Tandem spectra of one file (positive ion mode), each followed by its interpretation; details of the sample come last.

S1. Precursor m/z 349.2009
173.096 999 C12H13O+
349.199 916 precursor
145.101 805 C11H13+
267.174 795 C19H23O+ (CH6O4 lost)
313.179 771 C20H25O3+ (2 H2O lost)
143.086 749 C11H11+
285.184 723 C19H25O2+ (CH2O2 + H2O lost)
95.085 626 C7H11+
161.096 584 C11H13O+
133.101 555 C10H13+
183.117 504 C14H15+
131.086 457 C10H11+
295.169 455 C20H23O2+ (3 H2O lost)
105.070 450 C8H9+
81.070 440 C6H9+
239.179 414 C18H23+
155.086 371 C12H11+
249.164 351 C19H21+
211.112 318
331.190 302 C20H27O4+ (H2O lost)
189.091 298 C12H13O2+
181.101 286 C14H13+
Which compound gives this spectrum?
Likely formula C20H28O5 ([M+H]+, ion C20H29O5+). Observed at 2.9 min.

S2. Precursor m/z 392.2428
392.244 999 precursor
74.060 607 C3H8NO+
81.070 190 C6H9+
62.060 153 C2H8NO+
293.153 130 C20H21O2+ (C2H13NO3 lost)
143.086 102 C11H11+
265.158 99 C19H21O+
145.101 98 C11H13+
131.086 96 C10H11+
283.169 95 C19H23O2+
58.066 95 C3H8N+
93.070 86 C7H9+
311.163 77 C20H23O3+ (C2H11NO2 lost)
105.070 71 C8H9+
181.101 71 C14H13+
95.086 67 C7H11+
119.086 64 C9H11+
161.096 63 C11H13O+
169.101 61 C13H13+
157.101 61 C12H13+
183.117 55 C14H15+
69.070 52 C5H9+
Which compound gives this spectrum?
Likely formula C22H33NO5 ([M+H]+, ion C22H34NO5+). Observed at 3.1 min.

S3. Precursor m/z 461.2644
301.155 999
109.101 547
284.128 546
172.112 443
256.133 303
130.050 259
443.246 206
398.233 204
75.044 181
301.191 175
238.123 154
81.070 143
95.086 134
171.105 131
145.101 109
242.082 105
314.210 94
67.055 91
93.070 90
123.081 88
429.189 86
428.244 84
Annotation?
Small ions: 172.112 C12H14N+, 145.101 C11H13+, 130.050 C5H8NO3+, 109.101 C8H13+, 95.086 C7H11+, 93.070 C7H9+, 81.070 C6H9+, 75.044 C3H7O2+, 67.055 C5H7+. Ranked ion formulas (unconfirmed): C25H37N2O6+ (score 0.22, explains 95%). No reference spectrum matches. Observed at 2.9 min.

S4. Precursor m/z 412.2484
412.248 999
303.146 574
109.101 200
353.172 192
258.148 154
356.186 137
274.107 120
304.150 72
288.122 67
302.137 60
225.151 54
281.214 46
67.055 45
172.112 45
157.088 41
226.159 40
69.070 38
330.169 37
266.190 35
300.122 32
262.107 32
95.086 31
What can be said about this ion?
Neutral losses: C4H8 to 356.186. Small ions: 172.112 C12H14N+, 109.101 C8H13+, 95.086 C7H11+, 69.070 C5H9+, 67.055 C5H7+. No confident formula. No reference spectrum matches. Observed at 3.8 min.

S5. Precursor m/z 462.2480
288.123 999 C16H18NO4+
430.222 442 C24H32NO6+ (CH4O lost)
171.104 145 C12H13N+•
289.127 137
262.107 104 C14H16NO4+
290.138 98 C16H20NO4+
320.149 90 C17H22NO5+
196.061 89 C9H10NO4+
107.085 73 C8H11+
242.118 71 C15H16NO2+
228.102 70 C14H14NO2+
431.225 69
302.138 54 C17H20NO4+
247.083 54
270.112 44 C16H16NO3+
412.212 44 C24H30NO5+ (CH6O2 lost)
246.076 43 C13H12NO4+
248.092 41 C13H14NO4+
What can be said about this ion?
Likely formula C25H35NO7 ([M+H]+, ion C25H36NO7+). Observed at 3.3 min.

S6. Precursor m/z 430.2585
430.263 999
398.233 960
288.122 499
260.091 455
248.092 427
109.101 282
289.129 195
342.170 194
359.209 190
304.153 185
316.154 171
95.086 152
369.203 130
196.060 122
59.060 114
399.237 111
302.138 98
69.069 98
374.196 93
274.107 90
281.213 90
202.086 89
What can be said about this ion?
Neutral losses: CH4O to 398.233. Small ions: 109.101 C8H13+, 95.086 C7H11+, 69.069 C5H9+, 59.060 C2H7N2+. No confident formula. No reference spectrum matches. Observed at 4.0 min.

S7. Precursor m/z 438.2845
397.199 999
109.101 554 C8H13+
145.101 525 C11H13+
157.101 522 C12H13+
107.085 503 C8H11+
159.117 462 C12H15+
337.177 440
95.086 439 C7H11+
199.148 428 C15H19+
105.070 414 C8H9+
301.216 413 C20H29O2+
283.205 408
147.117 392 C11H15+
131.086 377 C10H11+
255.211 374 C19H27+
81.070 373 C6H9+
185.132 362 C14H17+
171.117 354 C13H15+
143.085 322 C11H11+
265.195 312
93.070 304 C7H9+
69.070 299 C5H9+
Annotation?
Likely formula C24H36O6 ([M+NH4]+, ion C24H40NO6+). Observed at 4.3 min.

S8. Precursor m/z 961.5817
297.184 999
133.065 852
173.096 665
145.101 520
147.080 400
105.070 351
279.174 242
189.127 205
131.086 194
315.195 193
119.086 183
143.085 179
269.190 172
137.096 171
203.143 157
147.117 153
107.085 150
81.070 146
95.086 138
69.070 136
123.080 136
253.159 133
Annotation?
Small ions: 147.117 C11H15+, 145.101 C11H13+, 143.085 C11H11+, 131.086 C10H11+, 119.086 C9H11+, 107.085 C8H11+, 105.070 C8H9+, 95.086 C7H11+, 81.070 C6H9+, 69.070 C5H9+. No confident formula. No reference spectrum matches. Observed at 4.2 min.

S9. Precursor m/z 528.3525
496.327 999 C27H46NO7+ (CH4O lost)
236.149 159 C10H22NO5+
497.330 133
100.112 85
58.066 69
144.102 59
261.185 56 C17H25O2+
137.096 52 C9H13O+
Identity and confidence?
Ion formula probably C28H50NO8+. This scan alone may not settle the call. Observed at 3.6 min.

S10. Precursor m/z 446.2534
414.228 999 C24H32NO5+ (CH4O lost)
109.101 500 C8H13+
396.217 343 C24H30NO4+ (CH6O2 lost)
199.148 263 C15H19+
354.207 256 C22H28NO3+ (C3H8O3 lost)
303.142 233
253.195 213 C19H25+
368.222 163 C23H30NO3+ (C2H6O3 lost)
242.154 161 C16H20NO+
281.189 160 C20H25O+
358.165 148 C20H24NO5+ (C5H12O lost)
350.212 139 C23H28NO2+ (C2H8O4 lost)
197.132 137 C15H17+
415.230 132
340.155 124
308.200 123 C21H26NO+
302.138 123 C17H20NO4+
159.117 103 C12H15+
446.250 101 precursor
255.210 99 C19H27+
185.132 97 C14H17+
157.101 93 C12H13+
Identity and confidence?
Likely formula C25H35NO6 ([M+H]+, ion C25H36NO6+). Observed at 3.7 min.

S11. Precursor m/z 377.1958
189.091 999 C12H13O2+
125.096 995 C8H13O+
157.065 982 C11H9O+
129.070 571 C10H9+
253.158 554 C18H21O+
281.153 476 C19H21O2+ (C2H8O4 lost)
341.175 391 C21H25O4+ (2 H2O lost)
151.075 226 C9H11O2+
169.101 178 C13H13+
285.184 170 C19H25O2+ (C2H4O4 lost)
225.164 162 C17H21+
263.143 150 C19H19O+
95.085 114 C7H11+
143.085 105 C11H11+
313.179 100 C20H25O3+ (CH2O2 + H2O lost)
69.070 95 C5H9+
107.085 87 C8H11+
131.086 87 C10H11+
183.117 86 C14H15+
203.106 84 C13H15O2+
81.070 84 C6H9+
123.080 78 C8H11O+
What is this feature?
Likely formula C21H28O6 ([M+H]+, ion C21H29O6+). Observed at 3.4 min.

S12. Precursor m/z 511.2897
349.237 999 C21H33O4+
257.190 739 C18H25O+
159.117 587 C12H15+
173.132 526 C13H17+
239.179 506 C18H23+
145.101 413 C11H13+
131.085 313 C10H11+
494.348 259
183.117 258 C14H15+
157.101 250 C12H13+
117.070 214 C9H9+
169.101 210 C13H13+
171.117 206 C13H15+
133.101 204 C10H13+
85.028 203 C4H5O2+
147.117 195 C11H15+
197.132 186 C15H17+
105.070 174 C8H9+
119.086 171 C9H11+
81.070 162 C6H9+
91.054 158 C7H7+
61.029 157 C2H5O2+
What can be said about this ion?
Tentatively the lipid MGMG 18:5 (C27H42O9, [M+H]+). Observed at 3.4 min.

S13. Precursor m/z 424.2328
171.117 999 C13H15+
267.174 914 C19H23O+
133.101 786 C10H13+
295.169 756 C20H23O2+
161.096 728 C11H13O+
183.117 728 C14H15+
169.101 556 C13H13+
143.086 493 C11H11+
313.179 486 C20H25O3+
249.164 478 C19H21+
129.070 394 C10H9+
239.179 393 C18H23+
131.086 383 C10H11+
285.184 374 C19H25O2+
209.132 373 C16H17+
207.117 367 C16H15+
211.112 367 C15H15O+
181.101 340 C14H13+
189.127 337 C13H17O+
145.101 307 C11H13+
105.070 306 C8H9+
69.070 297 C5H9+
Identity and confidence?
Likely formula C22H30O7 ([M+NH4]+, ion C22H34NO7+). Observed at 3.4 min.

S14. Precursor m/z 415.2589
359.197 999 C20H27N2O4+ (C4H8 lost)
109.101 716 C8H13+
415.259 676 precursor
341.186 625 C20H25N2O3+ (C4H10O lost)
249.123 410 C13H17N2O3+
397.249 375 C24H33N2O3+ (H2O lost)
383.183 229
355.186 213
354.176 176
95.086 164 C7H11+
324.159 152
230.081 141 C13H12NO3+
281.214 138 C20H27N+•
81.070 137 C6H9+
69.070 130 C5H9+
67.055 126 C5H7+
296.163 112 C19H22NO2+
247.107 108 C13H15N2O3+
398.233 106 C24H32NO4+ (NH3 lost)
107.086 98 C8H11+
93.070 93 C7H9+
365.173 89
Which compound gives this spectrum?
Likely formula C24H34N2O4 ([M+H]+, ion C24H35N2O4+). Observed at 3.7 min.

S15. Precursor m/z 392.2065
173.096 999 C12H13O+
145.101 904 C11H13+
143.086 309 C11H11+
183.117 247 C14H15+
209.133 215 C16H17+
199.148 197 C15H19+
297.148 193 C19H21O3+ (C2H9NO3 lost)
315.158 179 C19H23O4+ (C2H7NO2 lost)
227.143 177 C16H19O+
211.112 154 C15H15O+
131.086 153 C10H11+
269.153 147 C18H21O2+
181.101 139 C14H13+
251.143 132 C18H19O+
155.086 131 C12H11+
171.081 130 C12H11O+
161.096 125 C11H13O+
167.086 124 C13H11+
81.070 121 C6H9+
157.101 119 C12H13+
129.070 116 C10H9+
149.023 97 C8H5O3+
What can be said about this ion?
Ion formula probably C21H30NO6+. Observed at 3.3 min.

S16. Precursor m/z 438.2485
95.085 999 C7H11+
283.206 934 C20H27O+
81.070 842 C6H9+
69.070 695 C5H9+
131.086 638 C10H11+
145.101 616 C11H13+
157.101 605 C12H13+
93.070 583 C7H9+
143.086 579 C11H11+
107.085 522 C8H11+
121.101 507 C9H13+
159.117 479 C12H15+
105.070 472 C8H9+
119.085 470 C9H11+
171.117 455 C13H15+
227.143 438 C16H19O+
199.148 393 C15H19+
185.132 385 C14H17+
265.196 381 C20H25+
209.132 374 C16H17+
133.101 364 C10H13+
183.117 324 C14H15+
Which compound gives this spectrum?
Ion formula probably C23H36NO7+. Observed at 3.7 min.

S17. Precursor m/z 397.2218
288.146 999
329.174 917 C20H25O4+ (CH8O3 lost)
311.164 852 C20H23O3+ (CH10O4 lost)
109.101 592 C8H13+
349.201 572 C20H29O5+ (CH4O2 lost)
131.086 557 C10H11+
159.081 494 C11H11O+
172.112 475
281.213 468
361.201 405 C21H29O5+ (2 H2O lost)
145.065 387 C10H9O+
341.186 378
301.179 332 C19H25O3+ (C2H8O4 lost)
266.190 319
380.222 310 C21H32O6+•
125.096 299 C8H13O+
189.091 278 C12H13O2+
267.173 265 C19H23O+
143.086 259 C11H11+
145.101 239 C11H13+
265.159 237 C19H21O+
161.096 229 C11H13O+
What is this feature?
Likely formula C21H32O7 ([M+H]+, ion C21H33O7+). Observed at 3.4 min.

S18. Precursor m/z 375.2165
145.101 999 C11H13+
95.086 751 C7H11+
269.190 647 C19H25O+
195.117 602 C15H15+
173.096 517 C12H13O+
143.086 500 C11H11+
131.086 497 C10H11+
81.070 481 C6H9+
69.070 474 C5H9+
105.070 451 C8H9+
157.101 447 C12H13+
107.085 445 C8H11+
251.179 426 C19H23+
185.133 386 C14H17+
93.070 383 C7H9+
213.127 369 C15H17O+
171.117 364 C13H15+
109.101 350 C8H13+
155.085 327 C12H11+
119.086 315 C9H11+
133.101 300 C10H13+
297.184 290 C20H25O2+ (C2H6O3 lost)
What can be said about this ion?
Likely formula C22H30O5 ([M+H]+, ion C22H31O5+). Observed at 4.3 min.
Chance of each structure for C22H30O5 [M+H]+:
  CC(=O)OC1OC(=O)C(CCC=C(C)C)C2CCC(C)=CCC=C(C=O)C12: 0.24
  something else: 0.76

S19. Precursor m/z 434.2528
59.061 999
356.222 299 C22H30NO3+ (C2H6O3 lost)
109.101 274 C8H13+
357.226 180 C19H33O6+ (C5H3N lost)
81.070 123 C6H9+
145.101 117 C11H13+
105.070 105 C8H9+
143.086 102 C11H11+
183.117 98 C14H15+
95.086 93 C7H11+
119.085 92 C9H11+
60.081 92
157.101 87 C12H13+
69.070 86 C5H9+
131.086 86 C10H11+
155.085 85 C12H11+
197.132 82 C15H17+
195.117 82 C15H15+
107.086 81 C8H11+
310.217 80 C21H28NO+
133.101 77 C10H13+
93.070 67 C7H9+
What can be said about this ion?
Ion formula probably C24H36NO6+. Observed at 4.1 min.

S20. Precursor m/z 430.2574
430.260 999 precursor
398.232 851 C24H32NO4+ (CH4O lost)
109.101 403 C8H13+
260.092 318 C14H14NO4+
248.092 317 C13H14NO4+
143.045 208
385.240 196
95.086 171 C7H11+
359.209 155 C21H29NO4+•
304.153 149 C17H22NO4+
69.070 148 C5H9+
342.169 146 C20H24NO4+ (C5H12O lost)
289.129 131
287.139 128
397.248 123
316.154 115 C18H22NO4+
144.049 105
81.070 102 C6H9+
374.195 100 C21H28NO5+ (C4H8 lost)
67.055 99 C5H7+
93.070 87 C7H9+
281.214 85 C20H27N+•
What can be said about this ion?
Likely formula C25H35NO5 ([M+H]+, ion C25H36NO5+). Observed at 3.6 min.
Chance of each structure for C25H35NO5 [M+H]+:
  SMTP-1, CC(C)=CCCC(C)=CCCC1(C)Oc2c(c(O)cc3c2CN(CCO)C3=O)CC1O: 0.09
  Stachybotramide, CC1CCC2C(C)(C)C(O)CCC2(C)C12Cc1c(O)cc3c(c1O2)CN(CCO)C3=O: 0.05
  something else: 0.86

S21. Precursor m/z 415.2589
415.260 999 precursor
387.265 278 C23H35N2O3+ (CO lost)
109.101 214 C8H13+
69.070 117 C5H9+
95.086 91 C7H11+
81.070 67 C6H9+
397.250 63 C24H33N2O3+ (H2O lost)
107.086 49 C8H11+
398.231 49 C24H32NO4+ (NH3 lost)
370.237 47 C23H32NO3+ (CH3NO lost)
369.256 43 C23H33N2O2+ (CH2O2 lost)
67.055 43 C5H7+
93.070 42 C7H9+
300.231 40 C20H30NO+
256.206 38 C18H26N+
121.101 37 C9H13+
277.154 36 C15H21N2O3+
343.274 36 C22H35N2O+ (C2O3 lost)
119.086 35 C9H11+
270.221 35 C19H28N+
265.118 34 C13H17N2O4+
131.086 34 C10H11+
Annotation?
Ion formula probably C24H35N2O4+. Observed at 3.1 min.

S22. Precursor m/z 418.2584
244.133 999 C15H18NO2+
386.233 521 C23H32NO4+ (CH4O lost)
276.159 190 C16H22NO3+
245.138 158
218.118 156 C13H16NO2+
171.104 154 C12H13N+•
152.071 134 C8H10NO2+
246.149 120 C15H20NO2+
198.128 100 C14H16N+
107.085 99 C8H11+
387.236 78
203.094 63
180.102 60 C10H14NO2+
109.101 57 C8H13+
202.086 56 C12H12NO2+
340.227 51 C22H30NO2+ (C2H6O3 lost)
368.222 47 C23H30NO3+ (CH6O2 lost)
204.102 45 C12H14NO2+
153.091 44 C9H13O2+
81.070 44 C6H9+
216.102 43 C13H14NO2+
95.085 42 C7H11+
What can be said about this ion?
Likely formula C24H35NO5 ([M+H]+, ion C24H36NO5+). Observed at 3.8 min.

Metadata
Source given for the study: environmental samples
MS platform: Q Exactive
Preparation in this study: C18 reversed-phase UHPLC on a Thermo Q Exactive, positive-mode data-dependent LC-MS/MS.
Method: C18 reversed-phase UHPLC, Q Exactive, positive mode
Data set: EMP 500 Metabolomics
